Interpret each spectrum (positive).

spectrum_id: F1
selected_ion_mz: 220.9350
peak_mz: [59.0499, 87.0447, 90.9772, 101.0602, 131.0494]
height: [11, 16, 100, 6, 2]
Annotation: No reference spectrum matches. Formula: undetermined. RT = 18.8 min

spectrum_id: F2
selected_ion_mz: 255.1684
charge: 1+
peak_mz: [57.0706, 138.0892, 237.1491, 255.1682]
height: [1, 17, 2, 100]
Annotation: Tentative composition C11H24N2NaO3+. A better scan would help confirm this. Confidence 0.88. RT = 18.9 min.
Peak formulas, by exact mass: 138.0892 C6H13NNaO+ | 255.1682 C11H24N2NaO3+ (precursor)

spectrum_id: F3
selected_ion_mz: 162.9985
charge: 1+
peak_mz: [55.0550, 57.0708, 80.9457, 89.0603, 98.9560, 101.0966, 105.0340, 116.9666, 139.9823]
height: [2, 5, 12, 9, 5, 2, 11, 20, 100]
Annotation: Likely inorganic or metal-containing ion. Confidence 0.80. RT = 18.7 min

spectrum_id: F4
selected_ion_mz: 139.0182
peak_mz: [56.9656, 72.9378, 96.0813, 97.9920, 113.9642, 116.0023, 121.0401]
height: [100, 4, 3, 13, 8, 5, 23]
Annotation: Probably not a sample metabolite as such: calcium adduct ion, CaC4H7N2O+. Confidence 0.92. RT = 18.7 min

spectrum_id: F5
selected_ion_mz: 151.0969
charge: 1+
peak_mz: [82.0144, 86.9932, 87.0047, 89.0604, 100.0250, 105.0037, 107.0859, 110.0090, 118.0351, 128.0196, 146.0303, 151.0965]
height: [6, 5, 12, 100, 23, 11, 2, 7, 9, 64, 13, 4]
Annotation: [M+H]+ of C6H14O4, probably Triethylene glycol, OCCOCCOCCO. Some main peaks are unassigned, so the spectrum may be mixed. RT = 18.9 min

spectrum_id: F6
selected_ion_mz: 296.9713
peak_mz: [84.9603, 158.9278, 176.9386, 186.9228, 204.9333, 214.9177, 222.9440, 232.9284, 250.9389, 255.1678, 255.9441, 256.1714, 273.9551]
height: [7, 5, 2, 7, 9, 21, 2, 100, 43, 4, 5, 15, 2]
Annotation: Likely inorganic or metal-containing ion. Confidence 0.80. RT = 18.9 min

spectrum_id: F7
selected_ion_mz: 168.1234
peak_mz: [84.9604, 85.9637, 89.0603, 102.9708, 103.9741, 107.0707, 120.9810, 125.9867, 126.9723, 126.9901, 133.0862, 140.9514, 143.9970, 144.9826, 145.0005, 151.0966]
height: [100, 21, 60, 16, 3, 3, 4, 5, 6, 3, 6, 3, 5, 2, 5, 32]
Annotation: Ion C6H18NO4+, likely [M+NH4]+ of C6H14O4; structure open. Some main peaks are unassigned, so the spectrum may be mixed. RT = 19.0 min

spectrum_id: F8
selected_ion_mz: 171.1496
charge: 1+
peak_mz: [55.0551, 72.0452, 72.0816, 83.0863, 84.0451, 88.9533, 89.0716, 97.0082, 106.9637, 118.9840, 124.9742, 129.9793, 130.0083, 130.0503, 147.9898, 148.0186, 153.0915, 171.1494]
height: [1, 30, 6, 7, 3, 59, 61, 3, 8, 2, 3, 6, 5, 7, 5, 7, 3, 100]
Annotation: [M+H]+ of C9H18N2O; best candidate, uncertain: 3-Cyclohexyl-1,1-dimethylurea, CN(C)C(=O)NC1CCCCC1. Confidence 0.52. RT = 18.7 min.
Structure candidates for C9H18N2O [M+H]+, most likely first: 0.52 3-Cyclohexyl-1,1-dimethylurea, CN(C)C(=O)NC1CCCCC1 | 0.48 none of these
Peak formulas, by exact mass: 72.0452 C3H6NO+ loss of C6H13N | 72.0816 C4H10N+ loss of C5H9NO | 83.0863 C6H11+ loss of C3H8N2O | 84.0451 C4H6NO+ loss of C5H13N | 89.0716 C3H9N2O+ loss of C6H10 | 171.1494 C9H19N2O+ (precursor)

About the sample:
Species: Piper methysticum
MS platform: Q Exactive
Study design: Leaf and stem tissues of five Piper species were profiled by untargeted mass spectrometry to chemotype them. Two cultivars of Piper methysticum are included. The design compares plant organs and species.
Strain: Honokane
Material: leaf
Study: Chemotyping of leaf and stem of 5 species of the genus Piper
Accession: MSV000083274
